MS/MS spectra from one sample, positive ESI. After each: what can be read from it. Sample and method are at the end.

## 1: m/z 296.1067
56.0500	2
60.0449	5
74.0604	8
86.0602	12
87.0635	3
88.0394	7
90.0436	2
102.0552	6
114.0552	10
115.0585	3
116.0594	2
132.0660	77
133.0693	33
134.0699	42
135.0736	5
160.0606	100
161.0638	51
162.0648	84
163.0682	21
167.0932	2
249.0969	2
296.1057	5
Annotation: Small ions: 132.0660 C5H10NO3+, 114.0552 C5H8NO2+, 102.0552 C4H8NO2+, 88.0394 C3H6NO2+, 86.0602 C4H8NO+, 74.0604 C3H8NO+. No formula scored well. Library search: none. Elutes at 1.5 min.

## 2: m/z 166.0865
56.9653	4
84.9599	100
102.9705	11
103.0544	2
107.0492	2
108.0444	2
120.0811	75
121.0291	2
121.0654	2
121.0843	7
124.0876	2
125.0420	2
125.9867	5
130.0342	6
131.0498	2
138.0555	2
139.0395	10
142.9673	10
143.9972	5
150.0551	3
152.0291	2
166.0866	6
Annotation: Composition C9H12NO2+; not identified further. This scan alone may not settle the call. Much of the strong signal is not assigned to this ion. Elutes at 1.5 min.

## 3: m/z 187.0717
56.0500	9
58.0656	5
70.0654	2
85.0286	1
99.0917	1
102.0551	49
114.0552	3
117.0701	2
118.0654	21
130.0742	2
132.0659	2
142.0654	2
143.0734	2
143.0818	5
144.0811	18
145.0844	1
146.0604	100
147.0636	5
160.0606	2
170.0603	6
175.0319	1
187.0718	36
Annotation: Small ions: 118.0654 C8H8N+, 102.0551 C4H8NO2+, 58.0656 C3H8N+, 56.0500 C3H6N+. No formula scored well. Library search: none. Elutes at 1.5 min.

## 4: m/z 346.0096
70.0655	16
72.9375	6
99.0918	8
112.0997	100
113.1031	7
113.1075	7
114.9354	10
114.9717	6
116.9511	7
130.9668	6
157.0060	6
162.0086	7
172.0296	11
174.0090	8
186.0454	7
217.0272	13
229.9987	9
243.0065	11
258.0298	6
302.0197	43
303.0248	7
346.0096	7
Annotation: Mass differences fit CO2 to 302.0197. Small ions: 113.1075 C6H13N2+, 99.0918 C5H11N2+, 70.0655 C4H8N+. Possible markers: 70.0655 (proline immonium). No formula scored well. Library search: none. Elutes at 1.6 min.

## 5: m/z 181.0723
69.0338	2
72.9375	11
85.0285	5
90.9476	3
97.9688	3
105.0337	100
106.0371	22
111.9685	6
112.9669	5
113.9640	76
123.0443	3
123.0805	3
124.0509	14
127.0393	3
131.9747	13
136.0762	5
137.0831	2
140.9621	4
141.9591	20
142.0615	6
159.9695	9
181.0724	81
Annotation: Composition C7H9N4O2+; not identified further. Elutes at 1.6 min.

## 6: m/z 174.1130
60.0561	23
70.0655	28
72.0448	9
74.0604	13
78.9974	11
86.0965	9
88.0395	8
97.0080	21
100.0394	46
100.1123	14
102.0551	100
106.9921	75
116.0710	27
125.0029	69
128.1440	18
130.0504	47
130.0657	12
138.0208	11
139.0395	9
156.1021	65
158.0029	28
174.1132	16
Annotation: C8H16NO3+; most likely C8H15NO3 as [M+H]+. No structure assigned. Estimated probability 0.77. Elutes at 1.7 min.
Annotated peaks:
  70.0655 = C4H8N+
  72.0448 = C3H6NO+
  74.0604 = C3H8NO+
  86.0965 = C5H12N+ loss of C3H4O3
  88.0395 = C3H6NO2+ loss of C5H10O
  100.0394 = C4H6NO2+ loss of C4H10O
  100.1123 = C6H14N+ loss of C2H2O3
  102.0551 = C4H8NO2+ loss of C4H8O
  116.0710 = C5H10NO2+ loss of C3H6O
  130.0504 = C5H8NO3+ loss of C3H8
  156.1021 = C8H14NO2+ loss of H2O
  174.1132 = C8H16NO3+ precursor

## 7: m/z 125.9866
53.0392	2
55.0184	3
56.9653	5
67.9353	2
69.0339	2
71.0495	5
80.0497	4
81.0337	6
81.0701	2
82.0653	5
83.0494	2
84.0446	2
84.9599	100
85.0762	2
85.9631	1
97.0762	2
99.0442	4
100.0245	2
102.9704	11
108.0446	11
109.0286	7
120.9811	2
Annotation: Probably not a sample metabolite as such: calcium adduct ion, CaC3H4NO2+. Estimated probability 0.65. Elutes at 1.7 min.

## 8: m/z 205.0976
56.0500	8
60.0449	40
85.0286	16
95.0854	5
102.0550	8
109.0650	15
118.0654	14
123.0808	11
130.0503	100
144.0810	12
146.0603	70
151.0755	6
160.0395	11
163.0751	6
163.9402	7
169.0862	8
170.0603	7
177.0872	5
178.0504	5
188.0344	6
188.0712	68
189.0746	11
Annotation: Likely Tryptophan, NC(Cc1c[nH]c2ccccc12)C(=O)O (C11H12N2O2, [M+H]+). Class: Indoles and derivatives. Estimated probability 0.89. Elutes at 1.7 min.
Ranked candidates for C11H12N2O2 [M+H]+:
  Tryptophan, NC(Cc1c[nH]c2ccccc12)C(=O)O: 0.89
  other: 0.11
Annotated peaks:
  56.0500 = C3H6N+
  60.0449 = C2H6NO+
  85.0286 = C4H5O2+
  95.0854 = C7H11+
  102.0550 = C4H8NO2+
  109.0650 = C7H9O+ loss of C4H4N2O
  118.0654 = C8H8N+ from *c1c[nH]c2ccccc12
  123.0808 = C8H11O+ loss of C3H2N2O
  144.0810 = C10H10N+ loss of CH3NO2
  146.0603 = C9H8NO+ loss of C2H5NO
  151.0755 = C9H11O2+ loss of C2H2N2
  160.0395 = C9H6NO2+ loss of C2H7N
  163.0751 = C10H11O2+ loss of CH2N2
  170.0603 = C11H8NO+ loss of H2O + NH3
  188.0712 = C11H10NO2+ loss of NH3

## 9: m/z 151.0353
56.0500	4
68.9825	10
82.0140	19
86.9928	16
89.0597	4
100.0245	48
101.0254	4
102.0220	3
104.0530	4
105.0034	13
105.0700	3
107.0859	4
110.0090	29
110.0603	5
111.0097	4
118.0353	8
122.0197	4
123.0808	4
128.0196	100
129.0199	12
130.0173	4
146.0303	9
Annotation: Probably not a sample metabolite as such: magnesium adduct ion, MgC5H7N2O2+. Estimated probability 0.79. Elutes at 1.7 min.

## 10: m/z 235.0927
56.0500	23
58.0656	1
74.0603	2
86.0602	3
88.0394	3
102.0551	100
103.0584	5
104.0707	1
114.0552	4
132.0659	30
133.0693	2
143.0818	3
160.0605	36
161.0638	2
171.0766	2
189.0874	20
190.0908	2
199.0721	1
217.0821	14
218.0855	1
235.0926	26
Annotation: Likely Ethylenediaminetriacetic acid, O=C(O)CNCCN(CC(=O)O)CC(=O)O (C8H14N2O6, [M+H]+). Class: Carboxylic acids and derivatives. Estimated probability 0.71. Elutes at 1.7 min.
Ranked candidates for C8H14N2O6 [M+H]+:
  Ethylenediaminetriacetic acid, O=C(O)CNCCN(CC(=O)O)CC(=O)O: 0.71
  other: 0.29
Annotated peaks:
  56.0500 = C3H6N+
  102.0551 = C4H8NO2+ from *CCNCC(=O)O
  132.0659 = C5H10NO3+
  160.0605 = C6H10NO4+ from *CCN(CC(=O)O)CC(=O)O
  189.0874 = C7H13N2O4+ loss of CH2O2
  217.0821 = C8H13N2O5+ loss of H2O
  235.0926 = C8H15N2O6+ precursor

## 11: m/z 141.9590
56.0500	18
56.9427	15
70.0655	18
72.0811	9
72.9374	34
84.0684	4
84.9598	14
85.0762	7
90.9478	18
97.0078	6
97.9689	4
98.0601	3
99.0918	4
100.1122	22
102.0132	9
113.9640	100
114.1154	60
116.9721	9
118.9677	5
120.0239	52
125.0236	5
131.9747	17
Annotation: Reads as inorganic or metal-containing ion. Estimated probability 0.80. Elutes at 1.7 min.

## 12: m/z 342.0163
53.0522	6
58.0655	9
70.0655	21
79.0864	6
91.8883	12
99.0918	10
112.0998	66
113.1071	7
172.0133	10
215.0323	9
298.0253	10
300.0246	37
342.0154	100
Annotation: Small ions: 113.1071 C6H13N2+, 99.0918 C5H11N2+, 70.0655 C4H8N+, 58.0655 C3H8N+. Possible markers: 70.0655 (proline immonium). No formula scored well. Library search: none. Elutes at 1.7 min.

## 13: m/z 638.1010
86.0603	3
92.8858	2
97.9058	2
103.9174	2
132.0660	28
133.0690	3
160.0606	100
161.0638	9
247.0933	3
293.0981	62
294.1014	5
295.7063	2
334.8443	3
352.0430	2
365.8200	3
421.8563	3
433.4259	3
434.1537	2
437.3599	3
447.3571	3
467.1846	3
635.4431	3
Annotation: Small ions: 160.0606 C6H10NO4+, 132.0660 C5H10NO3+. No formula scored well. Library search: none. Elutes at 1.7 min.

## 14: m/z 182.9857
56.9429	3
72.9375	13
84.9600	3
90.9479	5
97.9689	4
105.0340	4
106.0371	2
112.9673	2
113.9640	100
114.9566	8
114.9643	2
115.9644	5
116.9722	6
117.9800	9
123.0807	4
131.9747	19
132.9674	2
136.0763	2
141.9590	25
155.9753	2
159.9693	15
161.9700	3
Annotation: Reads as inorganic or metal-containing ion. Estimated probability 0.80. Elutes at 1.7 min.

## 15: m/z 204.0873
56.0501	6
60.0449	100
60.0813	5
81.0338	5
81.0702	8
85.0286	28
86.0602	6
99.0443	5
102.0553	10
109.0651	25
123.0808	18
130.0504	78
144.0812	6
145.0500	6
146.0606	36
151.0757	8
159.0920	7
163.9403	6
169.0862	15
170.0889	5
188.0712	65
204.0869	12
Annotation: Best ion formula, uncertain: C8H14NO5+. This scan alone may not settle the call. Estimated probability 0.86. Elutes at 1.7 min.
Ranked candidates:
  CC1=NC2C(O1)OC(CO)C(O)C2O as [M+H]+: 0.05
  N-Acetyl-glucopyranosylamine, CC(=O)NC1OC(CO)C(O)C(O)C1O as [M+H-H2O]+: 0.05
  N-acetylglucosamine, CC(=O)NC1C(O)OC(CO)C(O)C1O as [M+H-H2O]+: 0.03
  other: 0.87
Annotated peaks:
  56.0501 = C3H6N+
  60.0449 = C2H6NO+
  60.0813 = C3H10N+
  81.0338 = C5H5O+
  81.0702 = C6H9+
  85.0286 = C4H5O2+
  86.0602 = C4H8NO+
  99.0443 = C5H7O2+
  102.0553 = C4H8NO2+
  109.0651 = C7H9O+ loss of CH5NO4
  130.0504 = C5H8NO3+ loss of C3H6O2
  145.0500 = C6H9O4+ loss of C2H5NO
  204.0869 = C8H14NO5+ precursor

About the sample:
Species: Homo sapiens
Instrument: Q Exactive
Study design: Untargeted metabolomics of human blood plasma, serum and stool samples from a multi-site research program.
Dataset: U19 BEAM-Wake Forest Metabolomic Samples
